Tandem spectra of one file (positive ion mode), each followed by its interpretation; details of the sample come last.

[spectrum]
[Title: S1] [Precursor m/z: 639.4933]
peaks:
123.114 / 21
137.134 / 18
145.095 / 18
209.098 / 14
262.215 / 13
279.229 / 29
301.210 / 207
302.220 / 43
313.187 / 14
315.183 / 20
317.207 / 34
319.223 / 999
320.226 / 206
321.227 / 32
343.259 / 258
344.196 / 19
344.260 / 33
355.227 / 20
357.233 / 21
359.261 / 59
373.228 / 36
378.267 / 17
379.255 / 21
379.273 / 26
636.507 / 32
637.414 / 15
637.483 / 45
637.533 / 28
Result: Best ion formula, uncertain: C39H68NaO5+. This ion alone may not settle the call. Confidence 0.69. Eluted at 553 s.

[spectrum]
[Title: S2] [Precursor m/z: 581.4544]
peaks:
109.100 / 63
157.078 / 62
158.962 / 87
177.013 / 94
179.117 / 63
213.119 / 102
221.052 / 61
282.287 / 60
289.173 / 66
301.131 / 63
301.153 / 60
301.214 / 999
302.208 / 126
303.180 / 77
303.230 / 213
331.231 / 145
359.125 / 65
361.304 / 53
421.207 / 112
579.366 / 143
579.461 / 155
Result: Likely formula C36H62O4 ([M+Na]+, ion C36H62NaO4+). This scan alone may not settle the call. Confidence 0.89. Eluted at 558 s.
Candidates for C36H62O4 [M+Na]+, with the chance of each: FAHFA 18:2/18:2, CCCCCC=CCC=CCCCCCCCC(=O)OC(C=CCC=CCCCCC)CCCCCCC(=O)O 18% | CCCCCC=CCC=CCCCCCCCC(=O)OC(C=CC=CCCCCCCCC(=O)O)CCCCC 9% | not listed 73%

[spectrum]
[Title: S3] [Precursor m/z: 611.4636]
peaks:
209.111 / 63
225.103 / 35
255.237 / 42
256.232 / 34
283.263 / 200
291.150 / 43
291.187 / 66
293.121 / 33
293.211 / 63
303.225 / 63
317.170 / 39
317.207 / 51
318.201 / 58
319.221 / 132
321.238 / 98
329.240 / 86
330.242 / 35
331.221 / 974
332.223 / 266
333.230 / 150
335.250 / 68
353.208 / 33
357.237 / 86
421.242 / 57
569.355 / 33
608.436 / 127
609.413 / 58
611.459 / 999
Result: Likely formula C37H64O5 ([M+Na]+, ion C37H64NaO5+). This scan alone may not settle the call. Confidence 0.76. Eluted at 564 s.

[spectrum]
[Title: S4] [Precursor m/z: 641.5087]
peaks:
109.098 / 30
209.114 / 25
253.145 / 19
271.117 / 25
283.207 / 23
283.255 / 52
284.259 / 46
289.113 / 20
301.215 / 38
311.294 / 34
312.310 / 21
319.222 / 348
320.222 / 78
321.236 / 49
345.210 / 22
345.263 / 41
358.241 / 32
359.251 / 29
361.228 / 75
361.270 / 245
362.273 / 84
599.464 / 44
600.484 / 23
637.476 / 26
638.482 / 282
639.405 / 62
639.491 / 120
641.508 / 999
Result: Losses from the precursor: C3H6 to 599.464. Best ion formula, uncertain: C41H69O5+. This scan alone may not settle the call. Eluted at 570 s.

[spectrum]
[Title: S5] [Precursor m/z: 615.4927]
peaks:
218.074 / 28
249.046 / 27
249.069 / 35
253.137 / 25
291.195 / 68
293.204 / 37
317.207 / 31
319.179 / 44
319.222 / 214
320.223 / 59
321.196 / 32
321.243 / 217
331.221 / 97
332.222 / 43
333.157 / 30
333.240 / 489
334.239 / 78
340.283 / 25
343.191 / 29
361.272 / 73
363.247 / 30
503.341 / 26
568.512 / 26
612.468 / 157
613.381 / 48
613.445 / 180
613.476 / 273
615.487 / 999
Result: Ranked ion formulas (unconfirmed): C34H67N2O7+ (85% of fragment height). Eluted at 570 s.

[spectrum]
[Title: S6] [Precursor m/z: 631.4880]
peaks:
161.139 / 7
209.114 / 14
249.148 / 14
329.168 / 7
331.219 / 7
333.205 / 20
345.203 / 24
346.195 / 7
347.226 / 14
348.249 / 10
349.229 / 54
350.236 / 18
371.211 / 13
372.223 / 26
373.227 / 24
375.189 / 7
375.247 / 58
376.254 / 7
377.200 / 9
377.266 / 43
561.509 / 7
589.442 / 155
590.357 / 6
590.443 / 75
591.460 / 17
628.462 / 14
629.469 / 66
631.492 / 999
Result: Losses from the precursor: C3H6 to 589.442. Fragments: 589.442 C34H62NaO6+, 375.247 C21H36NaO4+, 209.114 C10H18NaO3+. Best ion formula, uncertain: C37H68NaO6+. Confidence 0.53. Eluted at 571 s.

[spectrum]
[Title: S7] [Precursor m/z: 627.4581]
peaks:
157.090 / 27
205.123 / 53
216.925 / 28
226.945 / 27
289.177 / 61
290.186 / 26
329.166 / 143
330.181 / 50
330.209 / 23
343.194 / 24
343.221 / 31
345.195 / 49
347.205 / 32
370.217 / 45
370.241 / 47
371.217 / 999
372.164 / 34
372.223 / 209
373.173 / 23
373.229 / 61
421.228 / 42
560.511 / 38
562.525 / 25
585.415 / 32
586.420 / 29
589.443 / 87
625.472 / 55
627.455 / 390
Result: Best ion formula, uncertain: C37H64NaO6+. Confidence 0.56. Eluted at 573 s.

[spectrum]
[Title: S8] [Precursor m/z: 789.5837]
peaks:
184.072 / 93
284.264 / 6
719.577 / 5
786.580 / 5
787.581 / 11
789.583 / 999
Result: A weak lead: SM 41:7;O2, C46H81N2O6P, [M+H]+. Confidence 0.53. Eluted at 578 s.

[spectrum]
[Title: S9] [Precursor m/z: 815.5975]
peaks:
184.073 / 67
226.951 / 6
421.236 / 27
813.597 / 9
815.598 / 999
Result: A weak lead: SM 43:8;O2, C48H83N2O6P, [M+H]+. This scan alone may not settle the call. Confidence 0.66. Eluted at 580 s.

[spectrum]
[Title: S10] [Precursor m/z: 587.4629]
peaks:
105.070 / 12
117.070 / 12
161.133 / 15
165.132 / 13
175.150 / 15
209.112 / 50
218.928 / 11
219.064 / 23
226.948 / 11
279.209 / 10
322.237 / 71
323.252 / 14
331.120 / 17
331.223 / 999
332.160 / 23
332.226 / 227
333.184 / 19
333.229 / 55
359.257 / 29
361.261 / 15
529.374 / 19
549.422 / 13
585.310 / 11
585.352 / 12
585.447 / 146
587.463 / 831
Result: Likely formula C35H64O5 ([M+Na]+, ion C35H64NaO5+). Confidence 0.86. Eluted at 581 s.

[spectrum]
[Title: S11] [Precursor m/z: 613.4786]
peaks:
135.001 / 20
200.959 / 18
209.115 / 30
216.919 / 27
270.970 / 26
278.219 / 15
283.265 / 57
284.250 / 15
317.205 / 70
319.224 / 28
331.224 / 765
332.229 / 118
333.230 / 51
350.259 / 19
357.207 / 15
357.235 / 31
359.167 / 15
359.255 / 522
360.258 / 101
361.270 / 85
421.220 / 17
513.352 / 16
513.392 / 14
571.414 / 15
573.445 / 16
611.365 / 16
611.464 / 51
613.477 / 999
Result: Best ion formula, uncertain: C37H66NaO5+. This scan alone may not settle the call. Confidence 0.63. Eluted at 582 s.

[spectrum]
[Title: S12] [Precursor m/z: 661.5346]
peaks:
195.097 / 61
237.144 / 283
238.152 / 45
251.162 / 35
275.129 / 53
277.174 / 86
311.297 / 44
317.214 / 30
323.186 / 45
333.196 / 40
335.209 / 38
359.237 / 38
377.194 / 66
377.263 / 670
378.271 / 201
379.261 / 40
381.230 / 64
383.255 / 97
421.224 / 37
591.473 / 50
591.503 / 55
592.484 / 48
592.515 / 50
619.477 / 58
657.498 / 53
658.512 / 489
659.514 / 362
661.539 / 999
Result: Best ion formula, uncertain: C41H73O6+. This scan alone may not settle the call. Eluted at 582 s.

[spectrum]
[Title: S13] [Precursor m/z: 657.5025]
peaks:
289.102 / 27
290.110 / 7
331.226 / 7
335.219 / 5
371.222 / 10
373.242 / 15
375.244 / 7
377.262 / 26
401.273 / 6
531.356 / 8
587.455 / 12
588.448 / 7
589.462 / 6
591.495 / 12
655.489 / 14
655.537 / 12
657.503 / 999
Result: Best ion formula, uncertain: C39H70NaO6+. Eluted at 584 s.

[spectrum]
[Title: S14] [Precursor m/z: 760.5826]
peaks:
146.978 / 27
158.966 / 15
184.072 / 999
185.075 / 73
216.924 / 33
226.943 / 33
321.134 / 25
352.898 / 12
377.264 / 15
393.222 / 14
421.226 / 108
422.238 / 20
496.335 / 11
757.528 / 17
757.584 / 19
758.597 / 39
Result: Likely the lipid PC 34:1 (C42H82NO8P, [M+H]+). This ion alone may not settle the call. Confidence 0.87. Eluted at 588 s.

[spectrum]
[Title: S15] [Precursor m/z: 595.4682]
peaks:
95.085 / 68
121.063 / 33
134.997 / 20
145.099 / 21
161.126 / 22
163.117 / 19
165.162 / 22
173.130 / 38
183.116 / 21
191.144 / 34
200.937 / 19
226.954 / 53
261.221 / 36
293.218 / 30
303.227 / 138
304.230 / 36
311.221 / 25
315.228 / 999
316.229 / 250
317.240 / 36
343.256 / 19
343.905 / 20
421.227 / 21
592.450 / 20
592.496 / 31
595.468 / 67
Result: Likely formula C37H64O4 ([M+Na]+, ion C37H64NaO4+). Confidence 0.77. Eluted at 591 s.
Candidates for C37H64O4 [M+Na]+, with the chance of each: CCCCCC=CCC=CCCCCCCCC(=O)OC(C=CCC=CCCCCCC)CCCCCCC(=O)O 21% | CCCCCC=CCC=CCCCCCCCC(=O)OC(C=CC=CCCCCCCCC(=O)OC)CCCCC (in silico) 4% | octadeca-9,12-dienoyloxymethyl octadeca-9,12-dienoate, CCCCCC=CCC=CCCCCCCCC(=O)OCOC(=O)CCCCCCCC=CCC=CCCCCC 4% | not listed 71%

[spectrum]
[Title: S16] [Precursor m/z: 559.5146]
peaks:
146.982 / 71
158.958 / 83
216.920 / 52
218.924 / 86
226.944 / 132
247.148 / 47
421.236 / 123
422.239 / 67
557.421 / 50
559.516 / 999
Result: Likely inorganic or metal-containing ion. This scan alone may not settle the call. Confidence 0.76. Eluted at 592 s.

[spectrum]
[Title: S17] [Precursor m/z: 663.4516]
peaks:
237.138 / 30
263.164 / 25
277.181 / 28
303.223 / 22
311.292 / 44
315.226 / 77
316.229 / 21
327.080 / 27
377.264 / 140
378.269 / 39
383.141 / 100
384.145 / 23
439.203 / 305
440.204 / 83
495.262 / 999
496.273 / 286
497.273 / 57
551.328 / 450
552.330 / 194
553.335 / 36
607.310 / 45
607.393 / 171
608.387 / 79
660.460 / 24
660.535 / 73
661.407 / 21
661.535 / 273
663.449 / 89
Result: Likely Tris(2,4-di-tert-butylphenyl)phosphate, CC(C)(C)c1ccc(OP(=O)(Oc2ccc(C(C)(C)C)cc2C(C)(C)C)Oc2ccc(C(C)(C)C)cc2C(C)(C)C)c(C(C)(C)C)c1 (C42H63O4P, [M+H]+). Confidence 0.81. Eluted at 593 s.
Candidates for C42H63O4P [M+H]+, with the chance of each: Tris(2,4-di-tert-butylphenyl)phosphate, CC(C)(C)c1ccc(OP(=O)(Oc2ccc(C(C)(C)C)cc2C(C)(C)C)Oc2ccc(C(C)(C)C)cc2C(C)(C)C)c(C(C)(C)C)c1 81% | not listed 19%

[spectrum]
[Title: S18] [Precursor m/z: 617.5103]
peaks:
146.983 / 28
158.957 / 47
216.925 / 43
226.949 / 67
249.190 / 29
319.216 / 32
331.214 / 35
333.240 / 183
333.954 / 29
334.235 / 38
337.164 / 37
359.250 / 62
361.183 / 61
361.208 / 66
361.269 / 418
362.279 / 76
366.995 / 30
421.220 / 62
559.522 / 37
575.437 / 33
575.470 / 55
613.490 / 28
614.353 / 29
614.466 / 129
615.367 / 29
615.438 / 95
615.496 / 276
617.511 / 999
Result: Fragments: 361.269 C23H37O3+, 333.240 C21H33O3+. Best ion formula, uncertain: C39H69O5+. Eluted at 595 s.

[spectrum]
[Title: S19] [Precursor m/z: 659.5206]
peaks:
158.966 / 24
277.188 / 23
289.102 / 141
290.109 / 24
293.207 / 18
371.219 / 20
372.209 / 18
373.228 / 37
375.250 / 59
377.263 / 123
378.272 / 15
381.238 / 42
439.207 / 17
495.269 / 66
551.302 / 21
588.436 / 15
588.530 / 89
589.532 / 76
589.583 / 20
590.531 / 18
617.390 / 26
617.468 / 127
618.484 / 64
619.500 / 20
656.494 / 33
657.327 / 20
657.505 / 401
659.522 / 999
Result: Best ion formula, uncertain: C39H72NaO6+. This spectrum alone may not be enough to confirm it. Eluted at 596 s.

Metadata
Source given for the study: animalia
Mass spectrometer: maXis
Preparation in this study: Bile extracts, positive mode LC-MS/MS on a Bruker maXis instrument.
Method: positive mode LC-MS/MS, maXis
Material: bile
Project: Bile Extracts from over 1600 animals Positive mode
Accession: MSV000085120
